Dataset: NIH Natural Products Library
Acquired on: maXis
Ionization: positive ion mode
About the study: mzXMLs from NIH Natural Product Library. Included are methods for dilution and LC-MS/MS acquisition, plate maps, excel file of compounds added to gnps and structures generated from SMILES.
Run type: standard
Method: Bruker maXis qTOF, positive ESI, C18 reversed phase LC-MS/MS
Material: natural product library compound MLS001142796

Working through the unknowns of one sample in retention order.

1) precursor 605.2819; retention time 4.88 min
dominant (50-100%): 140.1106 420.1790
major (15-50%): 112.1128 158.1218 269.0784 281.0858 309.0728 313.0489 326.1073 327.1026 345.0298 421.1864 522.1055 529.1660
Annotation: By mass alone: 112.1128 C7H14N+.

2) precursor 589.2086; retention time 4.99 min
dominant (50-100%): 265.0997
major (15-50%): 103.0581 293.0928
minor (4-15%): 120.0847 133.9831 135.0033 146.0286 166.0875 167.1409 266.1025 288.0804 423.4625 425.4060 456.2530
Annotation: Tentatively CSCCC(NC(=O)C(Cc1ccccc1)n1c(=O)[nH]c2ccccc2c1=O)C(=O)NC(Cc1ccccc1)C(=O)O or a related isomer (C31H32N4O6S, [M+H]+). Confidence 0.54.
Peaks:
- 103.0581 = C5H11S+
- 120.0847 = C5H14NS+
- 146.0286 = C5H8NO2S+
- 166.0875 = C9H12NO2+
Chance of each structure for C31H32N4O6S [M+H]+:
- CSCCC(NC(=O)C(Cc1ccccc1)n1c(=O)[nH]c2ccccc2c1=O)C(=O)NC(Cc1ccccc1)C(=O)O 0.27
- CSCCC(NC(=O)C(Cc1ccccc1)NC(=O)C(Cc1ccccc1)n1c(=O)[nH]c2ccccc2c1=O)C(=O)O 0.07
- something else 0.66

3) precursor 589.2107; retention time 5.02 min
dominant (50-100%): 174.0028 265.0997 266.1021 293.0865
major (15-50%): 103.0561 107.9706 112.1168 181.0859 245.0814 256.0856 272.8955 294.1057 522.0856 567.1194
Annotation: Ion C31H33N4O6S+, likely [M+H]+ of C31H32N4O6S; structure open. Likely class: Carboxylic acids and derivatives. Confidence 0.75.
Peaks:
- 181.0859 = C10H13O3+
Chance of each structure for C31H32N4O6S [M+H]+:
- CSCCC(NC(=O)C(Cc1ccccc1)NC(=O)C(Cc1ccccc1)n1c(=O)[nH]c2ccccc2c1=O)C(=O)O 0.38
- CSCCC(NC(=O)C(Cc1ccccc1)n1c(=O)[nH]c2ccccc2c1=O)C(=O)NC(Cc1ccccc1)C(=O)O 0.28
- something else 0.34

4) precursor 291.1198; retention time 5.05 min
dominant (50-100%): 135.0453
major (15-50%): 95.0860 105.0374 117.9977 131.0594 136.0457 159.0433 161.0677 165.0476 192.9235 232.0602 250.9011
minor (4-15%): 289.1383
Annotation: Best ion formula, uncertain: C16H19O5+. This scan alone may not settle the call. Some main peaks are unassigned, so the spectrum may be mixed.

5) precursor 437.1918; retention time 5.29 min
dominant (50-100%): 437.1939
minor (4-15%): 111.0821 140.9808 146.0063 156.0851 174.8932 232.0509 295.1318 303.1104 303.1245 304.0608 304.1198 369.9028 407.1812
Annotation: Best ion formula, uncertain: C24H30NaO6+. This scan alone may not settle the call.

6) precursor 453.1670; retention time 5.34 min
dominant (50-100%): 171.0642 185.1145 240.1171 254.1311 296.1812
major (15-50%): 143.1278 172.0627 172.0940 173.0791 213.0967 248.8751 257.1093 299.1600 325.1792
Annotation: Best ion formula, uncertain: C28H25N2O2S+. This scan alone may not settle the call. Some main peaks are unassigned, so the spectrum may be mixed.

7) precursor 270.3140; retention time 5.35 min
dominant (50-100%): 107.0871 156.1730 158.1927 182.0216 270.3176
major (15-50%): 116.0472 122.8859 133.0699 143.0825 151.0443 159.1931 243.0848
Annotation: Best ion formula, uncertain: C18H40N+. This scan alone may not settle the call. Some main peaks are unassigned, so the spectrum may be mixed.

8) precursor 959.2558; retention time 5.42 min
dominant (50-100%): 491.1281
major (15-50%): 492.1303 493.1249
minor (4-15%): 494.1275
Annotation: Tentatively CC(C(=O)NCc1c(F)cccc1Cl)N1C(=O)N2CCc3c([nH]c4ccccc34)C2(C)C1=O or a related isomer (C24H22ClFN4O3, [2M+Na]+). This ion alone may not settle the call. Confidence 0.70.

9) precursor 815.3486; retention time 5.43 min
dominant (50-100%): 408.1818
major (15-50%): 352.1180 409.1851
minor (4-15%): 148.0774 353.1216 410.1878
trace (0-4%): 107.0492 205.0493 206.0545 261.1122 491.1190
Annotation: Tentatively Cc1cc(=O)oc2c3c(cc(OCC(=O)NCc4ccccc4)c12)OC(C)(C)CC3 or a related isomer (C24H25NO5, [2M+H]+). This ion alone may not settle the call. Confidence 0.52.
Peaks:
- 148.0774 = C9H10NO+
- 352.1180 = C20H18NO5+
- 408.1818 = C24H26NO5+

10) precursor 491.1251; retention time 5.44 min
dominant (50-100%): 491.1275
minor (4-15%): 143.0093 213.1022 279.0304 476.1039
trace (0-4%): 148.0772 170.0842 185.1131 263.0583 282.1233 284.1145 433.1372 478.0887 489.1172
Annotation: Best ion formula, uncertain: C24H22ClFN4NaO3+. This ion alone may not settle the call. Confidence 0.65.

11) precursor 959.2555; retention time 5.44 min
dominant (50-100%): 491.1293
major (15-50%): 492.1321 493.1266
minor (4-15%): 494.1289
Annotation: Tentatively CC(C(=O)NCc1c(F)cccc1Cl)N1C(=O)N2CCc3c([nH]c4ccccc34)C2(C)C1=O or a related isomer (C24H22ClFN4O3, [2M+Na]+). This ion alone may not settle the call. Confidence 0.66.

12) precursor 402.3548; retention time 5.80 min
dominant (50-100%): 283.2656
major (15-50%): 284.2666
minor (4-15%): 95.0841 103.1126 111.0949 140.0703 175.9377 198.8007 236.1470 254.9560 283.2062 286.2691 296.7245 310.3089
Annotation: Best ion formula, uncertain: C23H48NO4+. This scan alone may not settle the call. Confidence 0.68.
Peaks:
- 95.0841 = C7H11+
- 103.1126 = C6H15O+
- 140.0703 = C7H10NO2+
- 283.2656 = C18H35O2+
- 310.3089 = C20H40NO+

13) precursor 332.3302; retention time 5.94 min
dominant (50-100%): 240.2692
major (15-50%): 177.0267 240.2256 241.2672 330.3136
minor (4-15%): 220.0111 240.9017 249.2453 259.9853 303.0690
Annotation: The ion is C23H42N+. This scan alone may not settle the call.

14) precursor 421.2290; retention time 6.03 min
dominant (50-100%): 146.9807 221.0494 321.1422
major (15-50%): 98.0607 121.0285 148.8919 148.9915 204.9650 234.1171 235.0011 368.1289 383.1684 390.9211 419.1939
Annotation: The ion is C18H39NaO7P+.

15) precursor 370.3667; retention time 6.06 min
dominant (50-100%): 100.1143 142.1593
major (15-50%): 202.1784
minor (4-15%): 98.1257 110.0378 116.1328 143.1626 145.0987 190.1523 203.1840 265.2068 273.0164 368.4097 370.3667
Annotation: Best ion formula, uncertain: C23H48NO2+. This scan alone may not settle the call. Confidence 0.82.
Peaks:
- 100.1143 = C6H14N+
- 142.1593 = C9H20N+
- 202.1784 = C11H24NO2+
- 370.3667 = precursor

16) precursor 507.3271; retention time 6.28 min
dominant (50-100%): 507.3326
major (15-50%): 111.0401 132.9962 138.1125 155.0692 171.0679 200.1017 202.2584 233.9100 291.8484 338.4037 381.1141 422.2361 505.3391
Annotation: Best ion formula, uncertain: C29H47O7+. This scan alone may not settle the call. Some main peaks are unassigned, so the spectrum may be mixed.

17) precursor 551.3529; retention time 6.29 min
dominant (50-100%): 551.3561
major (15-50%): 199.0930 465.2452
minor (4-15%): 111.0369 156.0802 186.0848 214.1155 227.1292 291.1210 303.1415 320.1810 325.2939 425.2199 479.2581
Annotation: Unknown.

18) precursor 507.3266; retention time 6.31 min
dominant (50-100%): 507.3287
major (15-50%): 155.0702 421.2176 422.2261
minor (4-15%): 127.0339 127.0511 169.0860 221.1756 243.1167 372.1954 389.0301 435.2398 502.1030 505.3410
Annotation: Best ion formula, uncertain: C29H47O7+. This scan alone may not settle the call.

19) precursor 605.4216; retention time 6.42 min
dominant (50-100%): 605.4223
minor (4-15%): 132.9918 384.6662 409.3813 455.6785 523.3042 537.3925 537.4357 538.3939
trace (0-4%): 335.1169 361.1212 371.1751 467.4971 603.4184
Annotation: Best ion formula, uncertain: C30H62NaO10+. This ion alone may not settle the call.

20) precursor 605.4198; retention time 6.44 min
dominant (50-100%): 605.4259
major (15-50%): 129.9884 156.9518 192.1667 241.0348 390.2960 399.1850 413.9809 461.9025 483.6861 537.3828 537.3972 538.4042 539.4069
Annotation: Best ion formula, uncertain: C30H62NaO10+. This ion alone may not settle the call. Some main peaks are unassigned, so the spectrum may be mixed.

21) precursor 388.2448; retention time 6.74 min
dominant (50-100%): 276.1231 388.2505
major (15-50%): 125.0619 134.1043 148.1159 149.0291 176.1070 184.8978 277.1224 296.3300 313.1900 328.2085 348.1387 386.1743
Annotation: By mass alone: 125.0619 C7H9O2+.

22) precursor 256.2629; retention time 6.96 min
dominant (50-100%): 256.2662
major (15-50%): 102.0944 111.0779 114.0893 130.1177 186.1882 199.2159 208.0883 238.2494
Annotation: The ion is C16H34NO+. This scan alone may not settle the call. Some main peaks are unassigned, so the spectrum may be mixed.

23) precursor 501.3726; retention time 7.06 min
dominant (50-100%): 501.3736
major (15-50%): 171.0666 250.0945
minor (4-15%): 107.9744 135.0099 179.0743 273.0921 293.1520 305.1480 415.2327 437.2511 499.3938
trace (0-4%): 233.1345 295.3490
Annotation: Formula candidates: C27H53N2O4S+ (63% of fragment height).

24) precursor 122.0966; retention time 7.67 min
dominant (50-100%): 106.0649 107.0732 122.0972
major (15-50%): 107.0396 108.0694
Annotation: [M+H]+ of C8H11N; best candidate, uncertain: N,N-Dimethylaniline, CN(C)c1ccccc1. Confidence 0.66.
Peaks:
- 106.0649 = C7H8N+
- 122.0972 = precursor
Chance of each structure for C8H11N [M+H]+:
- N,N-Dimethylaniline, CN(C)c1ccccc1 0.66
- something else 0.34

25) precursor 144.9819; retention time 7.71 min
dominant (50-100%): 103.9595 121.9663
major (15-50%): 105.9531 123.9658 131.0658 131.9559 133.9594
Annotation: Reads as inorganic or metal-containing ion. Confidence 0.80.

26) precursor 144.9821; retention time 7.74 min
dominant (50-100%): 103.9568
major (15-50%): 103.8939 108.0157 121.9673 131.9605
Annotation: Reads as iron adduct ion (FeC3H7NO2+). This scan alone may not settle the call. Confidence 0.91.

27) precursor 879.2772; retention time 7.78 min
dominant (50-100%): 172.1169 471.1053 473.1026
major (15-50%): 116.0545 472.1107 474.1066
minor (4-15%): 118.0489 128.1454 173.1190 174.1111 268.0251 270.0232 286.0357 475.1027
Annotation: By mass alone: 128.1454 C8H18N+, 118.0489 C4H8NO3+.

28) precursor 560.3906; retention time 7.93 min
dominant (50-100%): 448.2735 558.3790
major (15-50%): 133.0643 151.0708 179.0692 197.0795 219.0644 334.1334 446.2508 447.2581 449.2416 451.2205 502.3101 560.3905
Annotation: Ion C31H55NNaO6+, likely [M+Na]+ of C31H55NO6; structure open. This scan alone may not settle the call. Confidence 0.71.
Peaks:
- 446.2508 = C23H37NNaO6+
- 448.2735 = C23H39NNaO6+
- 502.3101 = C27H45NNaO6+
- 560.3905 = precursor

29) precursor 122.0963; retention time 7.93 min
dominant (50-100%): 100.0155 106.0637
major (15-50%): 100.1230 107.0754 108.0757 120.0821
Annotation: The ion is C8H12N+. This scan alone may not settle the call.
